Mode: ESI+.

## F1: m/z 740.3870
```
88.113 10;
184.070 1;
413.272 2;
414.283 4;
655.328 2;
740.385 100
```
Small ions: 88.113 C5H14N+. Formula candidates: C37H58NO14+ (score 0.08, explains 92%). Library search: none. Elutes at 3.7 min.

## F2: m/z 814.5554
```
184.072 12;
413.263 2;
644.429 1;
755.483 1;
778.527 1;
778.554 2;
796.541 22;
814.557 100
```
Ion formula probably C44H81NO10P+. Elutes at 3.7 min.

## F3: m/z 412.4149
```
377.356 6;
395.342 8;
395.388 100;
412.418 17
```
Ion formula probably C26H54NO2+. Another ion of the same compound would help confirm this. Elutes at 3.8 min.
Peaks:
412.418 precursor
395.388 C26H51O2+ loss of NH3

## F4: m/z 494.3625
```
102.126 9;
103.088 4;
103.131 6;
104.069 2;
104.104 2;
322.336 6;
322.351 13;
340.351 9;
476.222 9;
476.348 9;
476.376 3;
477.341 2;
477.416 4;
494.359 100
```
Ion formula probably C25H53NO6P+. A better scan would help confirm this. Elutes at 3.9 min.

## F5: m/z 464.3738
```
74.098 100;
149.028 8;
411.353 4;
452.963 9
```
Ion formula probably C28H50NO4+. A better scan would help confirm this. Elutes at 3.9 min.

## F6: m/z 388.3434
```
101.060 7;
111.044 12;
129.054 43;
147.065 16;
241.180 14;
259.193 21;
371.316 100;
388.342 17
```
Likely Di(2-ethylhexyl) adipate, CCCCC(CC)COC(=O)CCCCC(=O)OCC(CC)CCCC (C22H42O4, [M+NH4]+). Elutes at 4.2 min.
Peaks:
388.342 precursor
371.316 C22H43O4+ loss of NH3
147.065 C6H11O4+
129.054 C6H9O3+
111.044 C6H7O2+
101.060 C5H9O2+
Chance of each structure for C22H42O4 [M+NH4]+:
0.85 Di(2-ethylhexyl) adipate, CCCCC(CC)COC(=O)CCCCC(=O)OCC(CC)CCCC
0.07 Dioctyl adipate, CCCCCCCCOC(=O)CCCCC(=O)OCCCCCCCC
0.08 other

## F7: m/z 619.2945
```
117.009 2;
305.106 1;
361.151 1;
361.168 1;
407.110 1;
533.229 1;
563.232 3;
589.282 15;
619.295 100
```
Mass differences fit CH2O to 589.282, C4H8 to 563.232. No formula scored well. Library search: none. Elutes at 4.3 min.

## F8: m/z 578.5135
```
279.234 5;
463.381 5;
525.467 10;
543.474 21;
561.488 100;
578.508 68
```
Mass differences fit NH3 to 561.488, H2O + NH3 to 543.474. Formula candidates: C36H68NO4+ (score 0.92, explains 54%). Top candidate: [M+NH4]+ of C36H64O4. Assuming C36H68NO4+: assigned ions: 561.488 C36H65O4+, 543.474 C36H63O3+, 525.467 C36H61O2+. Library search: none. Elutes at 4.4 min.

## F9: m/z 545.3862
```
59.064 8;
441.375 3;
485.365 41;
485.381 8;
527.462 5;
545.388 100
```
Ion formula probably C30H57O6S+. Elutes at 5.0 min.
Peaks:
545.388 precursor
485.381 C28H53O6+ loss of C2H4S
485.365 C28H53O4S+ loss of C2H4O2
441.375 C27H53O2S+
Chance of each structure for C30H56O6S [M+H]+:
0.12 didodecyl 2-acetyloxysulfanylbutanedioate, CCCCCCCCCCCCOC(=O)CC(SOC(C)=O)C(=O)OCCCCCCCCCCCC
0.88 other

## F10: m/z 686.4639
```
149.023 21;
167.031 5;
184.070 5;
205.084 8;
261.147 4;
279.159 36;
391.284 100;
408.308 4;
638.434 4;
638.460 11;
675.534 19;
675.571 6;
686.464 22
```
Ion formula probably C40H64NO8+. Another ion of the same compound would help confirm this. Elutes at 5.0 min.
Peaks:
686.464 precursor
391.284 C24H39O4+
279.159 C16H23O4+
261.147 C16H21O3+
149.023 C8H5O3+

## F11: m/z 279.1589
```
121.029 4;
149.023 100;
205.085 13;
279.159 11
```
C16H23O4+; most likely C16H22O4 as [M+H]+. No structure assigned. Likely class: Benzene and substituted derivatives. Elutes at 5.4 min.
Peaks:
279.159 precursor
205.085 C12H13O3+ loss of C4H10O
149.023 C8H5O3+
121.029 C7H5O2+
Chance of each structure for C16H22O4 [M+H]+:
0.38 Dibutyl phthalate, CCCCOC(=O)c1ccccc1C(=O)OCCCC
0.08 Diisobutyl phthalate, CC(C)COC(=O)c1ccccc1C(=O)OCC(C)C
0.06 Octyl hydrogen phthalate, CCCCCCCCOC(=O)c1ccccc1C(=O)O
0.04 Butyl isobutyl phthalate, CCCCOC(=O)c1ccccc1C(=O)OCC(C)C
0.44 other

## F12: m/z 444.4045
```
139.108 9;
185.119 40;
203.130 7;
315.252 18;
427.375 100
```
Ion formula C26H54NO4+; adduct and structure open. Another ion of the same compound would help confirm this. Elutes at 5.5 min.

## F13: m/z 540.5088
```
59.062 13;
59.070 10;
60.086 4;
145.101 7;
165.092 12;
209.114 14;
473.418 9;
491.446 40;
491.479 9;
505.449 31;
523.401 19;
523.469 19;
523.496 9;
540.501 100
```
Small ions: 165.092 C10H13O2+, 145.101 C11H13+. No formula scored well. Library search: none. Elutes at 5.5 min.

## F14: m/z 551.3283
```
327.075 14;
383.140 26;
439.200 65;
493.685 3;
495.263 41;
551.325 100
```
Tentatively bis(2,4-ditert-butylphenyl) phenyl phosphate, CC(C)(C)c1ccc(OP(=O)(Oc2ccccc2)Oc2ccc(C(C)(C)C)cc2C(C)(C)C)c(C(C)(C)C)c1 (C34H47O4P, [M+H]+). Likely class: Organic phosphoric acids and derivatives. Elutes at 5.6 min.
Peaks:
551.325 precursor
495.263 C30H40O4P+ loss of C4H8
439.200 C26H32O4P+
383.140 C22H24O4P+
Chance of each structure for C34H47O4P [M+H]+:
0.55 bis(2,4-ditert-butylphenyl) phenyl phosphate, CC(C)(C)c1ccc(OP(=O)(Oc2ccccc2)Oc2ccc(C(C)(C)C)cc2C(C)(C)C)c(C(C)(C)C)c1
0.45 other

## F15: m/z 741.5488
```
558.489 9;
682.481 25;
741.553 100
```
Ion formula C39H79N2NaO7P+; adduct and structure open. A better scan would help confirm this. Elutes at 5.6 min.

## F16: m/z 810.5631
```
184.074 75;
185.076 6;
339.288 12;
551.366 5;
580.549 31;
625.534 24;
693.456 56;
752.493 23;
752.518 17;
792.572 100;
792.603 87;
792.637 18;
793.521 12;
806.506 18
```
Ion formula probably C45H81NO9P+. Elutes at 5.6 min.

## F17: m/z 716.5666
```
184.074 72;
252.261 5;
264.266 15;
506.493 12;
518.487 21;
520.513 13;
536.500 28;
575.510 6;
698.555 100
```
Mass differences fit H2O to 698.555, C6H12O6 to 536.500. No formula scored well. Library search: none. Elutes at 5.9 min.

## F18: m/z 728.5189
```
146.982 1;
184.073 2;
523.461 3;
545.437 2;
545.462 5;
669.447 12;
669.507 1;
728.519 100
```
Likely the lipid PC 30:0 (C38H76NO8P, [M+Na]+). Another ion of the same compound would help confirm this. Elutes at 6.0 min.
Peaks:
728.519 precursor
669.447 C35H67NaO8P+ loss of C3H9N
146.982 C2H5NaO4P+

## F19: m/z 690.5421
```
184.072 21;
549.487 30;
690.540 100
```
Ion formula probably C38H77NO7P+. Elutes at 6.2 min.
Peaks:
690.540 precursor
549.487 C35H65O4+

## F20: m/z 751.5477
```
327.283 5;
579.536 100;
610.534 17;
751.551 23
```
C40H80O10P+; most likely C40H79O10P as [M+H]+. No structure assigned. Likely class: Glycerophospholipids. A better scan would help confirm this. Elutes at 6.5 min.
Peaks:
751.551 precursor
579.536 C37H71O4+

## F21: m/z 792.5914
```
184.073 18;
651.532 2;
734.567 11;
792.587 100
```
C46H83NO7P+; most likely C46H82NO7P as [M+H]+. No structure assigned. Likely class: Glycerophospholipids. Elutes at 6.5 min.
Peaks:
792.587 precursor
184.073 C5H15NO4P+

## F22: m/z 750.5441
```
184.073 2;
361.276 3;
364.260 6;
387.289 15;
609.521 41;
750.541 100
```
Ion formula C43H77NO7P+; adduct and structure open. Elutes at 6.7 min.

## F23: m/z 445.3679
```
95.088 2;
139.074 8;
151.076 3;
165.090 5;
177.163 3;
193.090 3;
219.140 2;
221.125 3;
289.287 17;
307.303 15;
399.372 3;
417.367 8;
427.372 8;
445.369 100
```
Ion formula C29H49O3+; adduct and structure open. A better scan would help confirm this. Elutes at 6.7 min.

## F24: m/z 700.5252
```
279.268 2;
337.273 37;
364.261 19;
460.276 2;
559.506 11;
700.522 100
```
Mass differences fit C2H8NO4P to 559.506. No formula scored well. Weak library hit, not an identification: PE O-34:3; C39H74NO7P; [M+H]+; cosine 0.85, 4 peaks. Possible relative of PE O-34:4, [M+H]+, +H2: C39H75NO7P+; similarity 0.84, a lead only. Elutes at 6.8 min.

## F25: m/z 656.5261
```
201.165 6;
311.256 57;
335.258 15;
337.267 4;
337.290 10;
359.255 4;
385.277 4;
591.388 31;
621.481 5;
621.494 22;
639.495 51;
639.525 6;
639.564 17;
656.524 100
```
Ion formula C41H70NO5+; adduct and structure open. A better scan would help confirm this. Elutes at 7.0 min.

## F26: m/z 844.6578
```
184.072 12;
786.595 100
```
Ion formula probably C48H93NO8P+. What was isolated is the M+2 isotope of that ion. Elutes at 7.0 min.

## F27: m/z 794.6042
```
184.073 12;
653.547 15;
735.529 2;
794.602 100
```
C46H85NO7P+; most likely C46H84NO7P as [M+H]+. No structure assigned. Likely class: Glycerophospholipids. Elutes at 7.2 min.
Peaks:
794.602 precursor
735.529 C43H76O7P+ loss of C3H9N
184.073 C5H15NO4P+

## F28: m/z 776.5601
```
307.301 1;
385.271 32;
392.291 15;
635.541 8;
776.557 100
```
Tentatively the lipid PE O-40:7 (C45H78NO7P, [M+H]+). Elutes at 7.2 min.
Peaks:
776.557 precursor
635.541 C43H71O3+
392.291 C20H43NO4P+

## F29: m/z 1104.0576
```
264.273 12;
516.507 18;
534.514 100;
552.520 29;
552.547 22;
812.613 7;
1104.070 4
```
Ion formula probably C70H139N2O6+. Another ion of the same compound would help confirm this. Much of the strong signal is not assigned to this ion. Elutes at 7.2 min.

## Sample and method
Method: positive mode QTOF
Run type: pooled QC
Data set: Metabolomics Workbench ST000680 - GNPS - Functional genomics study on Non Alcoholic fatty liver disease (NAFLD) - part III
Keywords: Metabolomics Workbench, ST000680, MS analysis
